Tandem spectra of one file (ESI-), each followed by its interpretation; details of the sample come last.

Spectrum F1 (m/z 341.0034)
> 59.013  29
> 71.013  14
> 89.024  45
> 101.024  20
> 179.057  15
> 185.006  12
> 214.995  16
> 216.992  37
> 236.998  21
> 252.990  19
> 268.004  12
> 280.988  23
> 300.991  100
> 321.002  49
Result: Unassigned. The spectrum may be mixed. RT 462 s. Energy setting: 40.

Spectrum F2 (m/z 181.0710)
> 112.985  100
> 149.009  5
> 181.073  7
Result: Ion formula probably C6H13O6-. This scan alone may not settle the call. Some main peaks are unassigned, so the spectrum may be mixed. The spectrum may be mixed. RT 462 s. Energy setting: 40.

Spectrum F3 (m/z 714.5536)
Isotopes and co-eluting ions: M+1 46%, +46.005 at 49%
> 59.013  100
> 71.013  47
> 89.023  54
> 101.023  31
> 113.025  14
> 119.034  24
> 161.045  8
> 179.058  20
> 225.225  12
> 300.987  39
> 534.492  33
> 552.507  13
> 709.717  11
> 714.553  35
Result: Tentatively the lipid HexCer 34:1;O3 (C40H77NO9, [M-H]-). This scan alone may not settle the call. RT 463 s. Energy setting: 40.
Annotated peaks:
- 59.013 = C2H3O2-
- 71.013 = C3H3O2-
- 89.023 = C3H5O3-
- 101.023 = C4H5O3-
- 113.025 = C5H5O3-
- 119.034 = C4H7O4-
- 161.045 = C6H9O5-
- 179.058 = C9H9NO3-•
- 714.553 = C40H76NO9- precursor

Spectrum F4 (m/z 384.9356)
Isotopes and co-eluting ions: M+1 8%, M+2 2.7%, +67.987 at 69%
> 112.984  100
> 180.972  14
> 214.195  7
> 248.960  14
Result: Likely salt cluster ion: C6O6F9Na2-. RT 463 s. Energy setting: 40.

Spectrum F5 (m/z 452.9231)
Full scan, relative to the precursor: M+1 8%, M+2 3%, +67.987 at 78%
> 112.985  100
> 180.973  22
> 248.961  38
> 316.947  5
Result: Reads as inorganic or metal-containing ion. RT 463 s. Energy setting: 40.

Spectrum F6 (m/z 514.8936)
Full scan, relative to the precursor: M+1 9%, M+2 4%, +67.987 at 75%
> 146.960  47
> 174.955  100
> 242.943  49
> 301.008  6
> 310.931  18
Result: Reads as inorganic or metal-containing ion. RT 464 s. Energy setting: 40.

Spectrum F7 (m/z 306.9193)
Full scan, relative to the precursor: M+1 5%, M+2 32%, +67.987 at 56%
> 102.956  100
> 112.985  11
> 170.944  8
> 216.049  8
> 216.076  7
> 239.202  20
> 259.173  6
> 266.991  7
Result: Likely salt cluster ion: C4H4O8ClNa4-. RT 464 s. Energy setting: 40.

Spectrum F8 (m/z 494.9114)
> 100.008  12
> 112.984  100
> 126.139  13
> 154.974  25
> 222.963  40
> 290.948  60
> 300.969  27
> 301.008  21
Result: Reads as inorganic or metal-containing ion. The spectrum may be mixed. RT 464 s. Energy setting: 40.

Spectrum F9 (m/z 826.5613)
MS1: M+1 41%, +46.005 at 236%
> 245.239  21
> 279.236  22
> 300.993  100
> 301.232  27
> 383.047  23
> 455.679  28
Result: Ion formula probably C45H81NO10P-. RT 465 s. Energy setting: 40.

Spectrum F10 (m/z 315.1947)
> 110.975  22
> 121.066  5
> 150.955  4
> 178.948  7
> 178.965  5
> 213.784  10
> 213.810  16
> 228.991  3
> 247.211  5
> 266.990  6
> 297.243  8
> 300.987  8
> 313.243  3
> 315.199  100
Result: Not annotated. The spectrum may be mixed. RT 467 s. Energy setting: 40.

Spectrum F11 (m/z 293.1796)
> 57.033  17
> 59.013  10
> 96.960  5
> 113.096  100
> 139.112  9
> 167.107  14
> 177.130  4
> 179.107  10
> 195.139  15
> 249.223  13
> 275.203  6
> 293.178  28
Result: Tentative formulas, best first: C14H29O4S- (score 0.26, explains 45%). The spectrum may be mixed. RT 468 s. Energy setting: 40.

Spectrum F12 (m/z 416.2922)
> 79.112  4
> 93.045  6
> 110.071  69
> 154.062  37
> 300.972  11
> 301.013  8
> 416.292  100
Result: Tentative formulas, best first: C24H38N3O3- (score 0.62, explains 67%). Top candidate: [M-H]- of C24H39N3O3. Assuming C24H38N3O3-: fragments: 154.062 C6H8N3O2-, 110.071 C5H8N3-, 93.045 C5H5N2-. The spectrum may be mixed. RT 468 s. Energy setting: 40.

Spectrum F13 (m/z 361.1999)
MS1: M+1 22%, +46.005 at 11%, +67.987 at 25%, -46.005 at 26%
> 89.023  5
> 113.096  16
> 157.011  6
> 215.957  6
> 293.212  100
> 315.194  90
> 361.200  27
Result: Ion formula probably C21H29O5-. RT 468 s. Energy setting: 40.
Annotated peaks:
- 89.023 = C3H5O3-
- 113.096 = C7H13O-
- 315.194 = C20H27O3- (CH2O2 lost)
- 361.200 = C21H29O5- precursor

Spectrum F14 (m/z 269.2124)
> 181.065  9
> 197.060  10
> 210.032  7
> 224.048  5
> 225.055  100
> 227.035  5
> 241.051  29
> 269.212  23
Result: Composition C16H29O3-; not identified further. This scan alone may not settle the call. The spectrum may be mixed. RT 469 s. Energy setting: 40.

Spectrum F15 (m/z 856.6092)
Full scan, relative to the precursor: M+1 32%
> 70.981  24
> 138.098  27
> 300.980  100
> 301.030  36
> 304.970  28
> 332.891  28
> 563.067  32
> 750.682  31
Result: Ion formula probably C47H87NO10P-. This scan alone may not settle the call. RT 470 s. Energy setting: 40.

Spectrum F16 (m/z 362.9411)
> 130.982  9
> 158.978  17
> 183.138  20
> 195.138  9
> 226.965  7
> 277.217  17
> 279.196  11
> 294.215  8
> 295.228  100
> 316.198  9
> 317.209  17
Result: Reads as inorganic or metal-containing ion. This scan alone may not settle the call. The spectrum may be mixed. RT 470 s. Energy setting: 40.

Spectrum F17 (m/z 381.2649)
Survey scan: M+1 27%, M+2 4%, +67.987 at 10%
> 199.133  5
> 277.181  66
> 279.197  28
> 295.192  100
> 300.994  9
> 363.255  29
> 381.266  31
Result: Composition C22H37O5-; not identified further. This scan alone may not settle the call. RT 471 s. Energy setting: 40.

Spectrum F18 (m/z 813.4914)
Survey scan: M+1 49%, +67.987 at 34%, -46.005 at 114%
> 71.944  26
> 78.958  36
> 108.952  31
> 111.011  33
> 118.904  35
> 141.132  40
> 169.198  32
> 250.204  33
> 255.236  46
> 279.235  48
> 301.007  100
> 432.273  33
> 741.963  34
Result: Ion formula probably C43H74O12P-. This ion alone may not settle the call. Some main peaks are unassigned, so the spectrum may be mixed. RT 471 s. Energy setting: 40.

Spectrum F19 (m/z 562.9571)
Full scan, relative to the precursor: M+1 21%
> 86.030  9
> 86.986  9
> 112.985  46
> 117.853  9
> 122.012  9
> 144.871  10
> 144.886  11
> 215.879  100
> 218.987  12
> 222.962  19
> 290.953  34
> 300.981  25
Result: Reads as inorganic or metal-containing ion. RT 471 s. Energy setting: 40.

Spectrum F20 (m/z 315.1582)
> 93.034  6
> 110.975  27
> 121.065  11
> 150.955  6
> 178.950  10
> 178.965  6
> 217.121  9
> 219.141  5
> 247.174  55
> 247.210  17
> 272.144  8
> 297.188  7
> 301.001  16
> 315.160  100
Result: Unassigned. The spectrum may be mixed. RT 471 s. Energy setting: 40.

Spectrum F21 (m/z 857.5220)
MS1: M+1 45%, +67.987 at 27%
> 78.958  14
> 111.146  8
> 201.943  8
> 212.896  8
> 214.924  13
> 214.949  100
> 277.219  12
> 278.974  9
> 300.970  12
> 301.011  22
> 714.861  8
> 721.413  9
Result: Ion formula probably C45H78O13P-. This scan alone may not settle the call. Some main peaks are unassigned, so the spectrum may be mixed. RT 471 s. Energy setting: 40.

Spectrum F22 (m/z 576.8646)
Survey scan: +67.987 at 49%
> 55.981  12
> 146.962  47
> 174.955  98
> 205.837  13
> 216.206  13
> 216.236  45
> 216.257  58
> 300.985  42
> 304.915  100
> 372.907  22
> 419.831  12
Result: Reads as inorganic or metal-containing ion. RT 471 s. Energy setting: 40.

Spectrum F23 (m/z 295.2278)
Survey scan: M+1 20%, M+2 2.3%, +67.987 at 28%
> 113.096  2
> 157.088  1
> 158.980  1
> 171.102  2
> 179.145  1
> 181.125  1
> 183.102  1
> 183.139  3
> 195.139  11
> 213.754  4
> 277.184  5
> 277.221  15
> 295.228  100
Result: Composition C18H31O3-; not identified further. This scan alone may not settle the call. RT 471 s. Energy setting: 40.

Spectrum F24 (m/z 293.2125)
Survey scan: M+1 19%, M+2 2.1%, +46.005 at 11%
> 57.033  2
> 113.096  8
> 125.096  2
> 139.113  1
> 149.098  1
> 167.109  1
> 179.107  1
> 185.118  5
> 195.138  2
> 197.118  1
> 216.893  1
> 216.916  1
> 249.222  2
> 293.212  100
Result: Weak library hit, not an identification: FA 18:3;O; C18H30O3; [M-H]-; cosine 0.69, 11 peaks. Tentative formulas, best first: C18H29O3- (score 0.91, explains 46%). Top candidate: [M-H]- of C18H30O3. Assuming C18H29O3-: fragment formulas: 195.138 C12H19O2-, 185.118 C10H17O3-, 179.107 C11H15O2-, 125.096 C8H13O-, 113.096 C7H13O-, 57.033 C3H5O-. RT 472 s. Energy setting: 40.

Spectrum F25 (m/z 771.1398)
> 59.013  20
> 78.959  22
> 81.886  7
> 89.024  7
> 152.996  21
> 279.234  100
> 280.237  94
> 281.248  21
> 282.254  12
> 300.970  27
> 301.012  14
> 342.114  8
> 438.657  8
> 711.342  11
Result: No annotation. The spectrum may be mixed. RT 472 s. Energy setting: 40.

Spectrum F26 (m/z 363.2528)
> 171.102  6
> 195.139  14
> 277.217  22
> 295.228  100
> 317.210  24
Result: Unassigned. The spectrum may be mixed. RT 473 s. Energy setting: 40.

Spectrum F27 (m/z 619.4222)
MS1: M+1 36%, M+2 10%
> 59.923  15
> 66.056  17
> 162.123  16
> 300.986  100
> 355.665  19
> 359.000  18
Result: Ion formula probably C36H59O8-. This scan alone may not settle the call. Some main peaks are unassigned, so the spectrum may be mixed. RT 473 s. Energy setting: 40.

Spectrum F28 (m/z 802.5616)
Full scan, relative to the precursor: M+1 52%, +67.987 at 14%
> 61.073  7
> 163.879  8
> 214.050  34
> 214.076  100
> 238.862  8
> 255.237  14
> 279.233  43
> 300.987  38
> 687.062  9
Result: Probably PC 34:2, C42H80NO8P, as [M+HCOO]-. RT 473 s. Energy setting: 40.
Annotated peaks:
- 214.050 = C12H8NO3-
- 214.076 = C10H15O3P-•

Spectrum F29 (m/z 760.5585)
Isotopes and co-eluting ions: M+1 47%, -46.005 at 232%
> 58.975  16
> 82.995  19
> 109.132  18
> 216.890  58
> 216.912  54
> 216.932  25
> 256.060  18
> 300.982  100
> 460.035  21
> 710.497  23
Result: Composition C41H78NO11-; not identified further. This ion alone may not settle the call. Some main peaks are unassigned, so the spectrum may be mixed. RT 474 s. Energy setting: 40.

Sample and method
Sample origin: Triticum aestivum
MS platform: Thermo Q Exactive HF-X Orbitrap
Material: grain
Method: negative polarity, C18
Extract: 80% methanol
Strain: Zhoumai 22
Sample metadata: cultivar: ZM22; sample source: wheat grains
Study: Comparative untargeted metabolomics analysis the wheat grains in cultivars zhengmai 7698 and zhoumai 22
